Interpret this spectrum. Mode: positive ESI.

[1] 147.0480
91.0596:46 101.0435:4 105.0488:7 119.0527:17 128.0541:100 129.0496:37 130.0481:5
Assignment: Tentative composition C6H11O2S+. Another ion of the same compound would help confirm this. Much of the strong signal is not assigned to this ion. RT 201 s.

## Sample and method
Source: Mus musculus
MS platform: impact
Run details: latitude and longitude as deposited: 32.84 N, 117.26 W; treatment: Trypanosoma cruzi infection (CL+Luc); time: day 7 post-infection; health: Chagas disease (infected); material: feces; extract: 50% methanol; method: LC-MS C18 positive ESI, maXis Impact; infection phase: post
Keywords: Chagas, fecal, Trypanosoma cruzi
